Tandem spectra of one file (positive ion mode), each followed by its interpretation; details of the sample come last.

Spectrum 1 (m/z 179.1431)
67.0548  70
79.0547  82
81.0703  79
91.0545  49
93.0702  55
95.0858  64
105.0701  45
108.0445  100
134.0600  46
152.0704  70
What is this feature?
The ion is C12H19O+. Eluted at 11 s.
Fragment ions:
m/z 67.0548 C5H7+
m/z 79.0547 C6H7+
m/z 81.0703 C6H9+ (loss of C6H10O)
m/z 91.0545 C7H7+ (loss of C5H12O)
m/z 93.0702 C7H9+ (loss of C5H10O)
m/z 95.0858 C7H11+ (loss of C5H8O)
m/z 105.0701 C8H9+ (loss of C4H10O)

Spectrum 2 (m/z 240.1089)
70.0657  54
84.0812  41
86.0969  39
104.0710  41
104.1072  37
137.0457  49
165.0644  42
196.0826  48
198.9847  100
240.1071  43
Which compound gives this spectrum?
Ion formula probably C9H14N5O3+. A better scan would help confirm this. Eluted at 22 s.
Fragment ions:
m/z 70.0657 C4H8N+
m/z 84.0812 C5H10N+
m/z 86.0969 C5H12N+
m/z 104.0710 C4H10NO2+
m/z 137.0457 C5H5N4O+
m/z 165.0644 C6H7N5O+•
m/z 196.0826 C7H10N5O2+ (loss of C2H4O)
m/z 240.1071 C9H14N5O3+ precursor

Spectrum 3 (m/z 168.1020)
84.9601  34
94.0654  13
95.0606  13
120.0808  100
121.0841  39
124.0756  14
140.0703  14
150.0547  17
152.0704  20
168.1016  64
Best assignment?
C9H14NO2+; most likely C9H13NO2 as [M+H]+. No structure assigned. Eluted at 27 s.
Possible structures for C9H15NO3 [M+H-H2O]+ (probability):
Ecgonine, CN1C2CCC1C(C(=O)O)C(O)C2 14%
not listed 86%
Fragment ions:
m/z 94.0654 C6H8N+ (loss of C3H6O2)
m/z 120.0808 C8H10N+ (loss of CH4O2)
m/z 124.0756 C7H10NO+ (loss of C2H4O)
m/z 140.0703 C7H10NO2+ (loss of C2H4)
m/z 152.0704 C8H10NO2+ (loss of CH4)
m/z 168.1016 C9H14NO2+ precursor

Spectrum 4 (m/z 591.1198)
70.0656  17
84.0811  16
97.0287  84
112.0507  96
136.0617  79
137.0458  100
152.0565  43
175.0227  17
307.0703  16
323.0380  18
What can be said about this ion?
Ion formula probably C16H29N6O14P2+. Eluted at 27 s.
Fragment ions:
m/z 70.0656 C4H8N+
m/z 84.0811 C5H10N+
m/z 97.0287 C5H5O2+
m/z 112.0507 C4H6N3O+
m/z 137.0458 C5H5N4O+
m/z 175.0227 C4H5N3O5+•

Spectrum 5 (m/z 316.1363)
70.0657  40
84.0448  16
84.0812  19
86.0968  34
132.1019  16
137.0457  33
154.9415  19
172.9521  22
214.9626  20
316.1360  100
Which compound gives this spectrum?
C12H23NNaO7+; most likely C12H23NO7 as [M+Na]+. No structure assigned. Eluted at 28 s.
Possible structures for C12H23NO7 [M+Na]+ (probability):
CC(C)CC(NC(C=O)C(O)C(O)C(O)CO)C(=O)O 27%
CCC(C)C(NC(C=O)C(O)C(O)C(O)CO)C(=O)O (in silico) 6%
not listed 67%
Fragment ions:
m/z 70.0657 C4H8N+
m/z 84.0448 C4H6NO+
m/z 84.0812 C5H10N+
m/z 86.0968 C5H12N+
m/z 132.1019 C6H14NO2+
m/z 137.0457 C4H9O5+
m/z 316.1360 C12H23NNaO7+ precursor

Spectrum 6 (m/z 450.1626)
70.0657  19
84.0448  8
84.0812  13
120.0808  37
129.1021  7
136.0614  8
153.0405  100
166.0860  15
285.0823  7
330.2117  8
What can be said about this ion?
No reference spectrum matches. No confident formula. Low-mass fragments fit 120.0808 C8H10N+, 84.0812 C5H10N+, 84.0448 C4H6NO+, 70.0657 C4H8N+. Possible markers: 120.0808 (phenylalanine immonium), 70.0657 (proline immonium). Eluted at 36 s.

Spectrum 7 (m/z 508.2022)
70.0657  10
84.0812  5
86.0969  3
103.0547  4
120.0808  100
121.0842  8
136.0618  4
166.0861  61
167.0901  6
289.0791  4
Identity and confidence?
Ion formula probably C21H34NO13+. This ion alone may not settle the call. Eluted at 39 s.
Fragment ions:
m/z 70.0657 C4H8N+
m/z 84.0812 C5H10N+
m/z 103.0547 C8H7+
m/z 120.0808 C8H10N+
m/z 166.0861 C9H12NO2+

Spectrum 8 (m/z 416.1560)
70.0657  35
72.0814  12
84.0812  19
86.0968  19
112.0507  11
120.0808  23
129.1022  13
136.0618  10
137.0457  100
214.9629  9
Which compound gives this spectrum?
Ion formula probably C19H22N5O6+. Eluted at 40 s.
Possible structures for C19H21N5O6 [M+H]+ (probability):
NC(Cc1ccccc1)C(=O)OCC1OC(n2cnc3c(=O)[nH]cnc32)C(O)C1O 35%
not listed 65%
Fragment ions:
m/z 70.0657 C4H8N+
m/z 72.0814 C4H10N+
m/z 84.0812 C5H10N+
m/z 86.0968 C5H12N+
m/z 112.0507 C4H6N3O+
m/z 120.0808 C8H10N+
m/z 129.1022 C6H13N2O+
m/z 136.0618 C5H6N5+

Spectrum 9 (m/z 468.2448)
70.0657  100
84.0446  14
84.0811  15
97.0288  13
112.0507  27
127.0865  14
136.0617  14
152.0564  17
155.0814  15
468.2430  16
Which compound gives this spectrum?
C21H34N5O7+; most likely C21H33N5O7 as [M+H]+. No structure assigned. Eluted at 54 s.
Possible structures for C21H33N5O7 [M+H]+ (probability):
CC(O)C(NC(=O)C1CCCN1C(=O)CNC(=O)C1CCCN1)C(=O)N1CCCC1C(=O)O (in silico) 19%
not listed 81%
Fragment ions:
m/z 70.0657 C4H8N+
m/z 84.0446 C4H6NO+
m/z 84.0811 C5H10N+
m/z 97.0288 C5H5O2+
m/z 112.0507 C4H6N3O+
m/z 127.0865 C6H11N2O+
m/z 155.0814 C7H11N2O2+
m/z 468.2430 C21H34N5O7+ precursor

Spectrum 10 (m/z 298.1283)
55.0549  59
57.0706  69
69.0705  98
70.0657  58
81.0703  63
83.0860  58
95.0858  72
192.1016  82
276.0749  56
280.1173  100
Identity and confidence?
C14H20NO6+; most likely C14H19NO6 as [M+H]+. No structure assigned. A better scan would help confirm this. Eluted at 54 s.
Fragment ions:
m/z 55.0549 C4H7+
m/z 57.0706 C4H9+
m/z 69.0705 C5H9+
m/z 70.0657 C4H8N+
m/z 81.0703 C6H9+
m/z 83.0860 C6H11+
m/z 95.0858 C7H11+
m/z 192.1016 C11H14NO2+
m/z 280.1173 C14H18NO5+ (loss of H2O)

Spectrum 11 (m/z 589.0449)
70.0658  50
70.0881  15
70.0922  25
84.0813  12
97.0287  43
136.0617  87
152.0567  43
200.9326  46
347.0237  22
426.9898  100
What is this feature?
Ion formula probably C15H24N2NaO17P2+. Eluted at 77 s.
Possible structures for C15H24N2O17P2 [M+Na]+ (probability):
Uridine diphosphate glucose, O=c1nc(O)ccn1C1OC(COP(=O)(O)OP(=O)(O)OC2OC(CO)C(O)C(O)C2O)C(O)C1O 27%
O=c1ccn(C2OC(COP(=O)(O)OP(=O)(O)OC3OC(C(O)CO)C(O)C3O)C(O)C2O)c(=O)[nH]1 3%
not listed 70%
Fragment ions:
m/z 70.0658 C4H8N+
m/z 84.0813 C5H10N+
m/z 97.0287 C5H5O2+
m/z 152.0567 C4H10NO5+

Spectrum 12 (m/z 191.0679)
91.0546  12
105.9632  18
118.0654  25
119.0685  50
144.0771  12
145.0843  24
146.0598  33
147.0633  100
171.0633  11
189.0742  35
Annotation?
The ion is C9H12NaO3+. This ion alone may not settle the call. Much of the strong signal is not assigned to this ion. Eluted at 86 s.

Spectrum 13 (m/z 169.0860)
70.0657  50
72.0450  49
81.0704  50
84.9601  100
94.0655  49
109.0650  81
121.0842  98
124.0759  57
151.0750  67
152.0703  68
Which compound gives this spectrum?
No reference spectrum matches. No confident formula. Precursor loses H2O to 151.0750, CH4S to 121.0842, C2H4O2 to 109.0650. Low-mass fragments fit 124.0759 C7H10NO+, 109.0650 C7H9O+, 94.0655 C6H8N+, 81.0704 C6H9+. Eluted at 91 s.

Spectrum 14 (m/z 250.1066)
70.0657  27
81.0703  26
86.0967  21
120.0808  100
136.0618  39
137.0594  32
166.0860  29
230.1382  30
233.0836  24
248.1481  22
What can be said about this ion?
Ion formula probably C13H16NO4+. Eluted at 92 s.
Possible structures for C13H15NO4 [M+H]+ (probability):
Alloc-Phe, C=CCOC(=O)NC(Cc1ccccc1)C(=O)O 30%
2-(4-oxobutanoylamino)-3-phenylpropanoic acid, O=CCCC(=O)NC(Cc1ccccc1)C(=O)O 14%
2-(3-oxobutanoylamino)-3-phenylpropanoic acid, CC(=O)CC(=O)NC(Cc1ccccc1)C(=O)O 7%
not listed 49%
Fragment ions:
m/z 70.0657 C4H8N+
m/z 81.0703 C6H9+
m/z 86.0967 C5H12N+
m/z 120.0808 C8H10N+
m/z 137.0594 C8H9O2+
m/z 166.0860 C9H12NO2+ (loss of C4H4O2)

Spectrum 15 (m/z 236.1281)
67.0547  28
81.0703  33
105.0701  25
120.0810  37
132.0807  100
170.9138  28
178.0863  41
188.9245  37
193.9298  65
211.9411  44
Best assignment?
Ion formula probably C13H18NO3+. Eluted at 97 s.
Fragment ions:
m/z 67.0547 C5H7+
m/z 81.0703 C6H9+
m/z 105.0701 C8H9+
m/z 178.0863 C10H12NO2+ (loss of C3H6O)

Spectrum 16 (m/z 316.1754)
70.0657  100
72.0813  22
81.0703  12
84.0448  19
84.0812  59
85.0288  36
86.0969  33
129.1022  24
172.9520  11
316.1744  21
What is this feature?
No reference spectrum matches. Ranked ion formulas (unconfirmed): C15H26NO6+ 0.67. If C15H26NO6+: peaks explained: 86.0969 C5H12N+, 85.0288 C4H5O2+, 84.0812 C5H10N+, 84.0448 C4H6NO+, 81.0703 C6H9+, 72.0813 C4H10N+, 70.0657 C4H8N+. Eluted at 118 s.

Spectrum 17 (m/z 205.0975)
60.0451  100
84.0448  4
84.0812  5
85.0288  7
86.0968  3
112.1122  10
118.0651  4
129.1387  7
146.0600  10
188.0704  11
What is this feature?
[M+H]+ of C11H12N2O2; a weak lead is Tryptophan, NC(Cc1c[nH]c2ccccc12)C(=O)O or something close to it. Eluted at 119 s.
Possible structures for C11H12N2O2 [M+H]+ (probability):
Tryptophan, NC(Cc1c[nH]c2ccccc12)C(=O)O 30%
not listed 70%
Fragment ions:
m/z 60.0451 C2H6NO+
m/z 84.0448 C4H6NO+
m/z 84.0812 C5H10N+
m/z 85.0288 C4H5O2+
m/z 146.0600 C9H8NO+ (loss of C2H5NO)
m/z 188.0704 C11H10NO2+ (loss of NH3)

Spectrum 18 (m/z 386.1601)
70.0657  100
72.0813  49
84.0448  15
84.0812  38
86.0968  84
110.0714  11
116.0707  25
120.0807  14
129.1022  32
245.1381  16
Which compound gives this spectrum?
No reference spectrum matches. No confident formula. Low-mass fragments fit 120.0807 C8H10N+, 116.0707 C5H10NO2+, 110.0714 C5H8N3+, 86.0968 C5H12N+, 84.0812 C5H10N+, 84.0448 C4H6NO+, 72.0813 C4H10N+, 70.0657 C4H8N+. Possible markers: 84.0812 (lysine or pipecolate immonium), 84.0448 (glutamate or glutamine fragment), 70.0657 (proline immonium). Eluted at 137 s.

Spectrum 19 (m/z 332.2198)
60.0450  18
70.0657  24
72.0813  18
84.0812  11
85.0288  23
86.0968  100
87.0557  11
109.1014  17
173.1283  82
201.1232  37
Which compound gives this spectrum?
C15H30N3O5+; most likely C15H29N3O5 as [M+H]+. No structure assigned. Eluted at 138 s.
Possible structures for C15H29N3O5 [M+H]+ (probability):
Ser-Ile-Ile, CCC(C)C(NC(=O)C(NC(=O)C(N)CO)C(C)CC)C(=O)O 6%
Ser-Leu-Leu, CC(C)CC(NC(=O)C(CC(C)C)NC(=O)C(N)CO)C(=O)O 5%
Ser-Leu-Ile, CCC(C)C(NC(=O)C(CC(C)C)NC(=O)C(N)CO)C(=O)O 4%
not listed 85%
Fragment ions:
m/z 60.0450 C2H6NO+
m/z 70.0657 C4H8N+
m/z 72.0813 C4H10N+
m/z 84.0812 C5H10N+
m/z 85.0288 C4H5O2+
m/z 86.0968 C5H12N+
m/z 87.0557 C3H7N2O+
m/z 109.1014 C8H13+
m/z 173.1283 C8H17N2O2+
m/z 201.1232 C9H17N2O3+

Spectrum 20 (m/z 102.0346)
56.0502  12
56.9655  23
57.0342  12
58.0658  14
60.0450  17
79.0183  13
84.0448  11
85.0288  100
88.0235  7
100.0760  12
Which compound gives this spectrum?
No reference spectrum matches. No confident formula. Eluted at 142 s.

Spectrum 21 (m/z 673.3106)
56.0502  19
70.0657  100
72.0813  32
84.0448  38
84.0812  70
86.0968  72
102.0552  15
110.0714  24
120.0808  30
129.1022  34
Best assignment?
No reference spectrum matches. Ranked ion formulas (unconfirmed): C38H45N2O9+ 0.09. Low-mass fragments fit 120.0808 C8H10N+, 110.0714 C5H8N3+, 102.0552 C4H8NO2+, 86.0968 C5H12N+, 84.0812 C5H10N+, 84.0448 C4H6NO+, 72.0813 C4H10N+, 70.0657 C4H8N+, 56.0502 C3H6N+. Possible markers: 120.0808 (phenylalanine immonium), 110.0714 (histidine immonium), 84.0812 (lysine or pipecolate immonium). Eluted at 144 s.

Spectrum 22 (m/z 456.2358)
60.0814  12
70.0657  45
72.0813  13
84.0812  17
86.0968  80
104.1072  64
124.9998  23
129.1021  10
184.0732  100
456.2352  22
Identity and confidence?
Tentatively the lipid LPC 11:1;O2 (C19H38NO9P, [M+H]+). Eluted at 145 s.
Fragment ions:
m/z 60.0814 C3H10N+
m/z 70.0657 C4H8N+
m/z 72.0813 C4H10N+
m/z 84.0812 C5H10N+
m/z 86.0968 C5H12N+
m/z 104.1072 C5H14NO+
m/z 124.9998 C2H6O4P+
m/z 184.0732 C5H15NO4P+
m/z 456.2352 C19H39NO9P+ precursor

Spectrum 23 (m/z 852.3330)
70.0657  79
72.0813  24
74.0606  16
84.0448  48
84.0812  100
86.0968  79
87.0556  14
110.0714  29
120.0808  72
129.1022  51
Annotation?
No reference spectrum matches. No confident formula. Low-mass fragments fit 120.0808 C8H10N+, 110.0714 C5H8N3+, 87.0556 C3H7N2O+, 86.0968 C5H12N+, 84.0812 C5H10N+, 84.0448 C4H6NO+, 74.0606 C3H8NO+, 72.0813 C4H10N+, 70.0657 C4H8N+. Possible markers: 120.0808 (phenylalanine immonium), 110.0714 (histidine immonium), 86.0968 (leucine or isoleucine immonium). Eluted at 145 s.

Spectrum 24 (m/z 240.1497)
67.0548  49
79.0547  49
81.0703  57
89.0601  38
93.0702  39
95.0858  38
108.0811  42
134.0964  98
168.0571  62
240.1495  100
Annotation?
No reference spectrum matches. No confident formula. Low-mass fragments fit 134.0964 C9H12N+, 108.0811 C7H10N+, 95.0858 C7H11+, 93.0702 C7H9+, 81.0703 C6H9+, 79.0547 C6H7+, 67.0548 C5H7+. Eluted at 145 s.

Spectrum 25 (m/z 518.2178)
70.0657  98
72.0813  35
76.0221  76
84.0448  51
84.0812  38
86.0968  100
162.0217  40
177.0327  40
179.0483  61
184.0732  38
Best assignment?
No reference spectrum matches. No confident formula. Low-mass fragments fit 86.0968 C5H12N+, 84.0812 C5H10N+, 84.0448 C4H6NO+, 72.0813 C4H10N+, 70.0657 C4H8N+. Possible markers: 84.0812 (lysine or pipecolate immonium), 84.0448 (glutamate or glutamine fragment), 70.0657 (proline immonium). Eluted at 145 s.

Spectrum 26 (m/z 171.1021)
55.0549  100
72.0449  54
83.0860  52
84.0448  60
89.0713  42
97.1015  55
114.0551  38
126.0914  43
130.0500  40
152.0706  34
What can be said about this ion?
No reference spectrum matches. No confident formula. Precursor loses C2H2O3 to 97.1015. Low-mass fragments fit 114.0551 C5H8NO2+, 97.1015 C7H13+, 83.0860 C6H11+, 55.0549 C4H7+. Eluted at 146 s.

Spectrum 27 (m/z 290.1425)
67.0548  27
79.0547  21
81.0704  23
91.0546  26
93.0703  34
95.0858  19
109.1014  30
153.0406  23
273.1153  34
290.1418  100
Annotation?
Ion formula probably C13H24NO4S+. Eluted at 147 s.
Fragment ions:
m/z 67.0548 C5H7+
m/z 79.0547 C6H7+
m/z 81.0704 C6H9+
m/z 91.0546 C7H7+
m/z 93.0703 C7H9+
m/z 95.0858 C7H11+
m/z 109.1014 C8H13+
m/z 273.1153 C13H21O4S+ (loss of NH3)
m/z 290.1418 C13H24NO4S+ precursor

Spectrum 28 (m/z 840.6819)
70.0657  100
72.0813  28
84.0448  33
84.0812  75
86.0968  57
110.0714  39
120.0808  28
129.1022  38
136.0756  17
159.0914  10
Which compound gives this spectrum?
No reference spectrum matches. No confident formula. Low-mass fragments fit 159.0914 C10H11N2+, 120.0808 C8H10N+, 110.0714 C5H8N3+, 86.0968 C5H12N+, 84.0812 C5H10N+, 84.0448 C4H6NO+, 72.0813 C4H10N+, 70.0657 C4H8N+. Possible markers: 120.0808 (phenylalanine immonium), 110.0714 (histidine immonium), 86.0968 (leucine or isoleucine immonium). Eluted at 147 s.

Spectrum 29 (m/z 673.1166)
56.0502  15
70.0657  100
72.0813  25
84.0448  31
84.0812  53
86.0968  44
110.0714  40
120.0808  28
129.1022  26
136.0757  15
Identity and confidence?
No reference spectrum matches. No confident formula. Low-mass fragments fit 120.0808 C8H10N+, 110.0714 C5H8N3+, 86.0968 C5H12N+, 84.0812 C5H10N+, 84.0448 C4H6NO+, 72.0813 C4H10N+, 70.0657 C4H8N+, 56.0502 C3H6N+. Possible markers: 120.0808 (phenylalanine immonium), 110.0714 (histidine immonium), 86.0968 (leucine or isoleucine immonium). Eluted at 148 s.

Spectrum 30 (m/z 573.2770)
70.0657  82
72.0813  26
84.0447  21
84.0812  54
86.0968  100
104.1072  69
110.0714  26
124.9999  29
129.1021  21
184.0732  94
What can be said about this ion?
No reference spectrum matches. No confident formula. Low-mass fragments fit 110.0714 C5H8N3+, 104.1072 C5H14NO+, 86.0968 C5H12N+, 84.0812 C5H10N+, 84.0447 C4H6NO+, 72.0813 C4H10N+, 70.0657 C4H8N+. Possible markers: 110.0714 (histidine immonium), 104.1072 (choline), 84.0812 (lysine or pipecolate immonium). Eluted at 149 s.

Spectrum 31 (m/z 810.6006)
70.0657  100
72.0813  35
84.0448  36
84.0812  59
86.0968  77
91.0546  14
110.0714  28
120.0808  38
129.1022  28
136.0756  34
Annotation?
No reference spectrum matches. No confident formula. Low-mass fragments fit 120.0808 C8H10N+, 110.0714 C5H8N3+, 91.0546 C7H7+, 86.0968 C5H12N+, 84.0812 C5H10N+, 84.0448 C4H6NO+, 72.0813 C4H10N+, 70.0657 C4H8N+. Possible markers: 120.0808 (phenylalanine immonium), 110.0714 (histidine immonium), 86.0968 (leucine or isoleucine immonium). Eluted at 149 s.

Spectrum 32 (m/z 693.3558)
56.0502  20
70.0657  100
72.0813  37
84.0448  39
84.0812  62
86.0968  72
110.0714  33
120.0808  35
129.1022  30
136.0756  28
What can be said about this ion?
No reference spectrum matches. No confident formula. Low-mass fragments fit 120.0808 C8H10N+, 110.0714 C5H8N3+, 86.0968 C5H12N+, 84.0812 C5H10N+, 84.0448 C4H6NO+, 72.0813 C4H10N+, 70.0657 C4H8N+, 56.0502 C3H6N+. Possible markers: 120.0808 (phenylalanine immonium), 110.0714 (histidine immonium), 86.0968 (leucine or isoleucine immonium). Eluted at 149 s.

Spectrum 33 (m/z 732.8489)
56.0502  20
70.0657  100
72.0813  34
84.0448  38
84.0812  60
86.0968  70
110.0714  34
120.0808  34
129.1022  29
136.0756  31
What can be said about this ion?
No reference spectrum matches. No confident formula. Low-mass fragments fit 120.0808 C8H10N+, 110.0714 C5H8N3+, 86.0968 C5H12N+, 84.0812 C5H10N+, 84.0448 C4H6NO+, 72.0813 C4H10N+, 70.0657 C4H8N+, 56.0502 C3H6N+. Possible markers: 120.0808 (phenylalanine immonium), 110.0714 (histidine immonium), 86.0968 (leucine or isoleucine immonium). Eluted at 150 s.

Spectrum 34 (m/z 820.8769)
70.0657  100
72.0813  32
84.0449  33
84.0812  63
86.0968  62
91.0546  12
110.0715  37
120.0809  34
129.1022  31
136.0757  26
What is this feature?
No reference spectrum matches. No confident formula. Low-mass fragments fit 120.0809 C8H10N+, 110.0715 C5H8N3+, 91.0546 C7H7+, 86.0968 C5H12N+, 84.0812 C5H10N+, 84.0449 C4H6NO+, 72.0813 C4H10N+, 70.0657 C4H8N+. Possible markers: 120.0809 (phenylalanine immonium), 110.0715 (histidine immonium), 86.0968 (leucine or isoleucine immonium). Eluted at 150 s.

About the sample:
Source: Mus musculus
Mass spectrometer: Q Exactive Plus
Run details: strain: C3H/HeJ; method: C8 column, positive mode, Q Exactive Plus; treatment: infected, carnitine; health: acute Chagas disease; time: 17 days after infection; material: liver
Dataset: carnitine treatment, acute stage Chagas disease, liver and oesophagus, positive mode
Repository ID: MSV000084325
